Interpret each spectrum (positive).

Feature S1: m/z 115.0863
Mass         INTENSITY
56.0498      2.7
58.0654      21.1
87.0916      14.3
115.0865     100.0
[M+H]+ of C5H10N2O; best candidate, uncertain: 1,3-Dimethyl-2-imidazolidinone, CN1CCN(C)C1=O. RT = 3.3 min.
Ranked candidates for C5H10N2O [M+H]+: 1,3-Dimethyl-2-imidazolidinone, CN1CCN(C)C1=O: 0.68; 1-methylpiperazin-2-one, CN1CCNCC1=O: 0.07; other: 0.25
Peaks: m/z 56.0498 C3H6N+ (loss of C2H5NO); m/z 58.0654 C3H8N+ (loss of C2H3NO); m/z 87.0916 C4H11N2+ (loss of CO); m/z 115.0865 C5H11N2O+ precursor

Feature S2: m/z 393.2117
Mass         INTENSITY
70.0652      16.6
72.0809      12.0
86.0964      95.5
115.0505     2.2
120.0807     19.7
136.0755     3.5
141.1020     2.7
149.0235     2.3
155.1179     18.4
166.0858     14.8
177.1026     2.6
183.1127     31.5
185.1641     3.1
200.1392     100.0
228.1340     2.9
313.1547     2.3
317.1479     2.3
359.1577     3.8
Tentatively Asn-Ile-Phe, CCC(C)C(NC(=O)C(N)CC(N)=O)C(=O)NC(Cc1ccccc1)C(=O)O or a related isomer (C19H28N4O5, [M+H]+). RT = 3.5 min.
Ranked candidates for C19H28N4O5 [M+H]+: Asn-Ile-Phe, CCC(C)C(NC(=O)C(N)CC(N)=O)C(=O)NC(Cc1ccccc1)C(=O)O: 0.09; Asn-Leu-Phe, CC(C)CC(NC(=O)C(N)CC(N)=O)C(=O)NC(Cc1ccccc1)C(=O)O: 0.08; other: 0.83
Peaks: m/z 70.0652 C4H8N+; m/z 72.0809 C4H10N+; m/z 86.0964 C5H12N+; m/z 120.0807 C8H10N+; m/z 155.1179 C8H15N2O+; m/z 166.0858 C9H12NO2+; m/z 183.1127 C9H15N2O2+; m/z 200.1392 C9H18N3O2+ (loss of C10H11NO3)

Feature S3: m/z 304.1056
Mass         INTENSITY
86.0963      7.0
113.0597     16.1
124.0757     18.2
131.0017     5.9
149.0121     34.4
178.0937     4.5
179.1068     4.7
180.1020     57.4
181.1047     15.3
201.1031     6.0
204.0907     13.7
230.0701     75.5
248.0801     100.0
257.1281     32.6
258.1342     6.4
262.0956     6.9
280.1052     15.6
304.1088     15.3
Low-mass fragments fit 124.0757 C7H10NO+, 113.0597 C6H9O2+, 86.0963 C5H12N+. Formula: undetermined. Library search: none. RT = 3.4 min

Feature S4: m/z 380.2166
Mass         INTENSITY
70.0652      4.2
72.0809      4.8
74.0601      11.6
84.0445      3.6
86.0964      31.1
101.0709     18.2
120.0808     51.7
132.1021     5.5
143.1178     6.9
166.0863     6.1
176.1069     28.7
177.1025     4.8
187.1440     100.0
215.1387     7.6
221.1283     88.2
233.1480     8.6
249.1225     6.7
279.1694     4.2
Ion C19H30N3O5+, likely [M+H]+ of C19H29N3O5; structure open. Class: Polypeptides. RT = 3.5 min.
Ranked candidates for C19H29N3O5 [M+H]+: Thr-Phe-Ile, CCC(C)C(NC(=O)C(Cc1ccccc1)NC(=O)C(N)C(C)O)C(=O)O: 0.16; Thr-Phe-Leu, CC(C)CC(NC(=O)C(Cc1ccccc1)NC(=O)C(N)C(C)O)C(=O)O: 0.05; other: 0.79
Peaks: m/z 70.0652 C4H8N+; m/z 72.0809 C4H10N+; m/z 74.0601 C3H8NO+; m/z 86.0964 C5H12N+; m/z 101.0709 C4H9N2O+; m/z 120.0808 C8H10N+; m/z 132.1021 C6H14NO2+; m/z 143.1178 C7H15N2O+; m/z 166.0863 C9H12NO2+; m/z 176.1069 C11H14NO+; m/z 177.1025 C10H13N2O+; m/z 187.1440 C9H19N2O2+ (loss of C10H11NO3); m/z 215.1387 C10H19N2O3+ (loss of C9H11NO2); m/z 221.1283 C12H17N2O2+ (loss of C7H13NO3); m/z 249.1225 C13H17N2O3+ (loss of C6H13NO2); m/z 279.1694 C15H23N2O3+ (loss of C4H7NO2)

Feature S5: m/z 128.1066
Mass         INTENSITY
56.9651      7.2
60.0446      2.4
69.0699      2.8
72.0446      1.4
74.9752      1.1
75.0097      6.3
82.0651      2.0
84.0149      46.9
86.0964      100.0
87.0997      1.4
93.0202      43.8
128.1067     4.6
Ion C7H14NO+, likely [M+H]+ of C7H13NO; structure open. RT = 3.4 min.
Ranked candidates for C7H13NO [M+H]+: N-[(E)-pent-1-enyl]acetamide, CCCC=CNC(C)=O: 0.17; N-[(E)-pent-2-en-2-yl]acetamide, CCC=C(C)NC(C)=O: 0.04; N-[(E)-pent-2-en-3-yl]acetamide, CC=C(CC)NC(C)=O: 0.03; N-[(E)-2-methylbut-1-enyl]acetamide, CCC(C)=CNC(C)=O: 0.03; 1-acetylpiperidine, CC(=O)N1CCCCC1: 0.03; other: 0.70
Peaks: m/z 86.0964 C5H12N+ (loss of C2H2O); m/z 128.1067 C7H14NO+ precursor

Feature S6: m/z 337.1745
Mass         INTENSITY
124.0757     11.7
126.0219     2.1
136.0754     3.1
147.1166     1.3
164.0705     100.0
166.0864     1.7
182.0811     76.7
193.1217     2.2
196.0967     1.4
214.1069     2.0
Ion C17H25N2O5+, likely [M+H]+ of C17H24N2O5; structure open. A better scan would help confirm this. RT = 3.7 min.
Peaks: m/z 124.0757 C7H10NO+; m/z 164.0705 C9H10NO2+ (loss of C8H15NO3); m/z 182.0811 C9H12NO3+ (loss of C8H13NO2)

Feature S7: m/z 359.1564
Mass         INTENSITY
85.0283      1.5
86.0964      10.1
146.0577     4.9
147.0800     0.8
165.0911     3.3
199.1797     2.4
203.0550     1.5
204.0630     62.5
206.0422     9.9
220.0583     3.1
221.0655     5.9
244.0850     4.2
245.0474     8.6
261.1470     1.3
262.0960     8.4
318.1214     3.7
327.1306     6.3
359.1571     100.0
Best ion formula, uncertain: C17H24N2NaO5+. RT = 3.7 min.
Peaks: m/z 86.0964 C5H12N+; m/z 146.0577 C7H9NNaO+; m/z 165.0911 C10H13O2+ (loss of C7H11N2NaO3); m/z 204.0630 C9H11NNaO3+ (loss of C8H13NO2); m/z 206.0422 C8H9NNaO4+ (loss of C9H15NO); m/z 220.0583 C9H11NNaO4+ (loss of C8H13NO); m/z 327.1306 C16H20N2NaO4+ (loss of CH4O); m/z 359.1571 C17H24N2NaO5+ precursor

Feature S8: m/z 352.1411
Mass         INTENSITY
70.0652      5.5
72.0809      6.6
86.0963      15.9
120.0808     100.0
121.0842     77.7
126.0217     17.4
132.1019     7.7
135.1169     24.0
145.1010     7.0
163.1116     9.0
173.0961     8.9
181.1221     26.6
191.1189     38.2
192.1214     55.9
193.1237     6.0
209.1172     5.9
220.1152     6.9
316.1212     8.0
Low-mass fragments fit 163.1116 C11H15O+, 145.1010 C11H13+, 135.1169 C10H15+, 132.1019 C6H14NO2+, 120.0808 C8H10N+, 86.0963 C5H12N+, 72.0809 C4H10N+, 70.0652 C4H8N+. Formula: undetermined. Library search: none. RT = 3.5 min

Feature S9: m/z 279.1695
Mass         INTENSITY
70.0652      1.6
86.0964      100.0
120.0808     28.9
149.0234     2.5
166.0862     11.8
Tentatively H-Leu-Phe-OH, CC(C)CC(N)C(=O)NC(Cc1ccccc1)C(=O)O or a related isomer (C15H22N2O3, [M+H]+). Class: Carboxylic acids and derivatives. RT = 3.4 min.
Ranked candidates for C15H22N2O3 [M+H]+: H-Leu-Phe-OH, CC(C)CC(N)C(=O)NC(Cc1ccccc1)C(=O)O: 0.53; H-Ile-Phe, CCC(C)C(N)C(=O)NC(Cc1ccccc1)C(=O)O: 0.06; other: 0.41
Peaks: m/z 86.0964 C5H12N+ (loss of C10H11NO3); m/z 120.0808 C8H10N+ (loss of C7H13NO3); m/z 166.0862 C9H12NO2+ (loss of C6H11NO)

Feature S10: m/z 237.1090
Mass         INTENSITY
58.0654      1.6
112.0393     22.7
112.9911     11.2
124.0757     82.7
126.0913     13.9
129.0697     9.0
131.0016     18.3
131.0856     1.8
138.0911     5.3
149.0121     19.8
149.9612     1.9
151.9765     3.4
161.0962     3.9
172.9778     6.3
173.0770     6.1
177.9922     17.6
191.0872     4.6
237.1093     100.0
Composition C11H18NaO4+; not identified further. This ion alone may not settle the call. Some main peaks are unassigned, so the spectrum may be mixed. RT = 3.7 min

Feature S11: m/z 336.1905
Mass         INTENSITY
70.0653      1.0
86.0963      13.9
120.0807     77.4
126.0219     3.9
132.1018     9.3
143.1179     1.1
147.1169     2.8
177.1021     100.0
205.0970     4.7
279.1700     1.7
Ion C17H26N3O4+, likely [M+H]+ of C17H25N3O4; structure open. RT = 3.5 min.
Ranked candidates for C17H25N3O4 [M+H]+: Gly-Phe-Leu, CC(C)CC(NC(=O)C(Cc1ccccc1)NC(=O)CN)C(=O)O: 0.20; Gly-Phe-Ile, CCC(C)C(NC(=O)C(Cc1ccccc1)NC(=O)CN)C(=O)O: 0.06; Phe-Gly-Leu, CC(C)CC(NC(=O)CNC(=O)C(N)Cc1ccccc1)C(=O)O: 0.03; other: 0.71
Peaks: m/z 86.0963 C5H12N+; m/z 120.0807 C8H10N+; m/z 132.1018 C6H14NO2+; m/z 177.1021 C10H13N2O+ (loss of C7H13NO3); m/z 205.0970 C11H13N2O2+ (loss of C6H13NO2)

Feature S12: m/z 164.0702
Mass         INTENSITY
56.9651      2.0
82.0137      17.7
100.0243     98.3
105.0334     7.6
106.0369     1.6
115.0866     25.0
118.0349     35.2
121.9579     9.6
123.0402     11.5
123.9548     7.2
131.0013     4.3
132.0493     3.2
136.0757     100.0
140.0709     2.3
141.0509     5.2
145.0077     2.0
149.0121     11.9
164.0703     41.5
Composition C9H10NO2+; not identified further. This ion alone may not settle the call. Some main peaks are unassigned, so the spectrum may be mixed. RT = 3.7 min

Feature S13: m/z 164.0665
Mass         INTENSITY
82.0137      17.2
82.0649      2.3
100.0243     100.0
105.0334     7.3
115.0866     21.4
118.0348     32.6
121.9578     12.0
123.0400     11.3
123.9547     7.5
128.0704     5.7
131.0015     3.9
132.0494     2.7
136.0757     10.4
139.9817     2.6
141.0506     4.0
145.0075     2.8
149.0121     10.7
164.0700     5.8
Low-mass fragments fit 128.0704 C6H10NO2+. Formula: undetermined. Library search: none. RT = 3.4 min

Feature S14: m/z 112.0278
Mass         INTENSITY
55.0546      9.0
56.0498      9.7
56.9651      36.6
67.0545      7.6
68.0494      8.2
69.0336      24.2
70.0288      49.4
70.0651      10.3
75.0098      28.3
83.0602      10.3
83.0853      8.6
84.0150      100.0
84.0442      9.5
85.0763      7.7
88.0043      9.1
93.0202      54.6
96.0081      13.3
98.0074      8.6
Low-mass fragments fit 96.0081 C4H2NO2+, 70.0288 C3H4NO+. Formula: undetermined. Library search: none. RT = 3.6 min

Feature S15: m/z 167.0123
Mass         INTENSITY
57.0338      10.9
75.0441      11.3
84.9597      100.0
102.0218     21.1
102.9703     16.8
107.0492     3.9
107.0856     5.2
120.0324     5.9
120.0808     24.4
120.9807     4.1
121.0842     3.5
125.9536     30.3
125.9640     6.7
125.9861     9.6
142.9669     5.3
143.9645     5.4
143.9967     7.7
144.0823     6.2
Probably not a sample metabolite as such: calcium adduct ion, CaC5H7N2O2+. A better scan would help confirm this. RT = 3.7 min

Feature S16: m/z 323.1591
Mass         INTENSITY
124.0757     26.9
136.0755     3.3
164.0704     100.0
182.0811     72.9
Best ion formula, uncertain: C16H23N2O5+. RT = 3.4 min.
Peaks: m/z 124.0757 C7H10NO+ (loss of C9H13NO4); m/z 164.0704 C9H10NO2+ (loss of C7H13NO3); m/z 182.0811 C9H12NO3+ (loss of C7H11NO2)

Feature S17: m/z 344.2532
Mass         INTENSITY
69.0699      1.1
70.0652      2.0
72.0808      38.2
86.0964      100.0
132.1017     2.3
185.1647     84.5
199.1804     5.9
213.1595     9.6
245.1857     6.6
Tentatively Val-Leu-Ile, CCC(C)C(NC(=O)C(CC(C)C)NC(=O)C(N)C(C)C)C(=O)O or a related isomer (C17H33N3O4, [M+H]+). Class: Polypeptides. RT = 3.4 min.
Ranked candidates for C17H33N3O4 [M+H]+: Val-Ile-Ile, CCC(C)C(NC(=O)C(NC(=O)C(N)C(C)C)C(C)CC)C(=O)O: 0.06; Val-Ile-Leu, CCC(C)C(NC(=O)C(N)C(C)C)C(=O)NC(CC(C)C)C(=O)O: 0.04; Val-Leu-Ile, CCC(C)C(NC(=O)C(CC(C)C)NC(=O)C(N)C(C)C)C(=O)O: 0.03; other: 0.87
Peaks: m/z 72.0808 C4H10N+; m/z 86.0964 C5H12N+; m/z 185.1647 C10H21N2O+ (loss of C7H13NO3); m/z 199.1804 C11H23N2O+ (loss of C6H11NO3); m/z 213.1595 C11H21N2O2+ (loss of C6H13NO2); m/z 245.1857 C12H25N2O3+ (loss of C5H9NO)

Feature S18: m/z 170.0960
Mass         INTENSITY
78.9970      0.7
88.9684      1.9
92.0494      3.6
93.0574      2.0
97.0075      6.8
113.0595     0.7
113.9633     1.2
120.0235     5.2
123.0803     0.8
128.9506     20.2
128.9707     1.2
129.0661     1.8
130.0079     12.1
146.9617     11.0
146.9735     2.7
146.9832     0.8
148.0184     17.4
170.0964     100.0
Best ion formula, uncertain: C12H12N+. RT = 3.5 min

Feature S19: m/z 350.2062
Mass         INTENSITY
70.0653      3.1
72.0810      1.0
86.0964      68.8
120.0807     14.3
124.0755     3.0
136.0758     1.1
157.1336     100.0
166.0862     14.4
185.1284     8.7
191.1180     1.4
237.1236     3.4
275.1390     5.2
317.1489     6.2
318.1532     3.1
Tentatively Ala-Leu-Phe, CC(C)CC(NC(=O)C(C)N)C(=O)NC(Cc1ccccc1)C(=O)O or a related isomer (C18H27N3O4, [M+H]+). Class: Polypeptides. RT = 3.4 min.
Ranked candidates for C18H27N3O4 [M+H]+: Ala-Leu-Phe, CC(C)CC(NC(=O)C(C)N)C(=O)NC(Cc1ccccc1)C(=O)O: 0.40; Ala-Ile-Phe, CCC(C)C(NC(=O)C(C)N)C(=O)NC(Cc1ccccc1)C(=O)O: 0.04; Ala-Phe-Leu, CC(C)CC(NC(=O)C(Cc1ccccc1)NC(=O)C(C)N)C(=O)O: 0.03; other: 0.53
Peaks: m/z 86.0964 C5H12N+; m/z 120.0807 C8H10N+; m/z 157.1336 C8H17N2O+ (loss of C10H11NO3); m/z 166.0862 C9H12NO2+ (loss of C9H16N2O2); m/z 185.1284 C9H17N2O2+ (loss of C9H11NO2); m/z 275.1390 C15H19N2O3+ (loss of C3H9NO)

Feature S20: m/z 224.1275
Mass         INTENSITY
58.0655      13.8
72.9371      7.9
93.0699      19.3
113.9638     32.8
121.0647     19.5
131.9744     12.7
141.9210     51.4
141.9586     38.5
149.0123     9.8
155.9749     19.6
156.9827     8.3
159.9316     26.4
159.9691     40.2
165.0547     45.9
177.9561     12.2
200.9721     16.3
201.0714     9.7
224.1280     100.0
Composition C12H18NO3+; not identified further. A better scan would help confirm this. Some main peaks are unassigned, so the spectrum may be mixed. RT = 3.5 min

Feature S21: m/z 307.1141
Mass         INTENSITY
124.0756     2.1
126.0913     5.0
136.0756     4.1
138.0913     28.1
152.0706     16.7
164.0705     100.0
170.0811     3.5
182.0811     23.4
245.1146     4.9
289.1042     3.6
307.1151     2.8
Best ion formula, uncertain: C14H20NaO6+. This ion alone may not settle the call. Some main peaks are unassigned, so the spectrum may be mixed. RT = 3.6 min

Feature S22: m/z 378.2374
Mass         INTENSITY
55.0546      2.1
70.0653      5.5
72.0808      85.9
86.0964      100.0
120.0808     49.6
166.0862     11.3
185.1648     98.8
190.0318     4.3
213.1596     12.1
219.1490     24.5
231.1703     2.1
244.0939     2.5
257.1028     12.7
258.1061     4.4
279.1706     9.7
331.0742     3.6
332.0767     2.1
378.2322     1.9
Tentatively Val-Ile-Phe, CCC(C)C(NC(=O)C(N)C(C)C)C(=O)NC(Cc1ccccc1)C(=O)O or a related isomer (C20H31N3O4, [M+H]+). Class: Polypeptides. RT = 3.7 min.
Ranked candidates for C20H31N3O4 [M+H]+: Val-Leu-Phe, CC(C)CC(NC(=O)C(N)C(C)C)C(=O)NC(Cc1ccccc1)C(=O)O: 0.19; Val-Ile-Phe, CCC(C)C(NC(=O)C(N)C(C)C)C(=O)NC(Cc1ccccc1)C(=O)O: 0.08; other: 0.73
Peaks: m/z 70.0653 C4H8N+; m/z 72.0808 C4H10N+; m/z 86.0964 C5H12N+; m/z 120.0808 C8H10N+; m/z 166.0862 C9H12NO2+; m/z 185.1648 C10H21N2O+ (loss of C10H11NO3); m/z 213.1596 C11H21N2O2+ (loss of C9H11NO2); m/z 219.1490 C13H19N2O+ (loss of C7H13NO3); m/z 279.1706 C15H23N2O3+ (loss of C5H9NO)

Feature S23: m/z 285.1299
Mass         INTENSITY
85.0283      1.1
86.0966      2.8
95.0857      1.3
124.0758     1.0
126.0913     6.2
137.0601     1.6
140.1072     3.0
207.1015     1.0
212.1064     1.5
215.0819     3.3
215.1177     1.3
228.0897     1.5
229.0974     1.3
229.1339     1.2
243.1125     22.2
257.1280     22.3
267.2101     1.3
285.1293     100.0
Low-mass fragments fit 95.0857 C7H11+. Formula: undetermined. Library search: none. RT = 3.7 min

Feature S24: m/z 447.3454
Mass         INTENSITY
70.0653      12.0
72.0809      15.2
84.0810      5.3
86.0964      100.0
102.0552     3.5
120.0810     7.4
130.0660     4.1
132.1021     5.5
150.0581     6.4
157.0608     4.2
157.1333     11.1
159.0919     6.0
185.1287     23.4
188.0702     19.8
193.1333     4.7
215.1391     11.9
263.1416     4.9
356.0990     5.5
Low-mass fragments fit 159.0919 C10H11N2+, 157.1333 C8H17N2O+, 132.1021 C6H14NO2+, 120.0810 C8H10N+, 86.0964 C5H12N+, 84.0810 C5H10N+, 72.0809 C4H10N+, 70.0653 C4H8N+. Formula: undetermined. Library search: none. RT = 3.5 min

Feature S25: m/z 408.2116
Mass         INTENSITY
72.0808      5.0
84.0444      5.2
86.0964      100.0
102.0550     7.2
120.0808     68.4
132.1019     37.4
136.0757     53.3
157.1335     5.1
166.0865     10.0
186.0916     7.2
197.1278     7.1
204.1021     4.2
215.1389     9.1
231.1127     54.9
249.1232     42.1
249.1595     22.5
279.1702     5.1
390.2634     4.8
Tentatively Glu-Ile-Phe, CCC(C)C(NC(=O)C(N)CCC(=O)O)C(=O)NC(Cc1ccccc1)C(=O)O or a related isomer (C20H29N3O6, [M+H]+). RT = 3.5 min.
Ranked candidates for C20H29N3O6 [M+H]+: Glu-Phe-Ile, CCC(C)C(NC(=O)C(Cc1ccccc1)NC(=O)C(N)CCC(=O)O)C(=O)O: 0.10; Glu-Ile-Phe, CCC(C)C(NC(=O)C(N)CCC(=O)O)C(=O)NC(Cc1ccccc1)C(=O)O: 0.07; other: 0.83
Peaks: m/z 72.0808 C4H10N+; m/z 84.0444 C4H6NO+; m/z 86.0964 C5H12N+; m/z 102.0550 C4H8NO2+; m/z 120.0808 C8H10N+; m/z 132.1019 C6H14NO2+; m/z 136.0757 C8H10NO+; m/z 157.1335 C8H17N2O+; m/z 166.0865 C9H12NO2+; m/z 186.0916 C12H12NO+; m/z 197.1278 C10H17N2O2+; m/z 204.1021 C12H14NO2+; m/z 215.1389 C10H19N2O3+ (loss of C10H11NO3); m/z 231.1127 C13H15N2O2+ (loss of C7H15NO4); m/z 249.1232 C13H17N2O3+ (loss of C7H13NO3); m/z 249.1595 C14H21N2O2+ (loss of C6H9NO4); m/z 279.1702 C15H23N2O3+ (loss of C5H7NO3)

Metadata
Organism: Canis lupus
Mass spectrometer: Q Exactive
Study design: Fecal samples from 101 individuals of 25 zoo mammal species were profiled by untargeted LC-MS/MS, together with digested food samples and blanks. The study asks whether differences in gut microbiome composition between host species translate into differences in metabolome, and how host phylogeny, diet and gut morphology relate to it.
This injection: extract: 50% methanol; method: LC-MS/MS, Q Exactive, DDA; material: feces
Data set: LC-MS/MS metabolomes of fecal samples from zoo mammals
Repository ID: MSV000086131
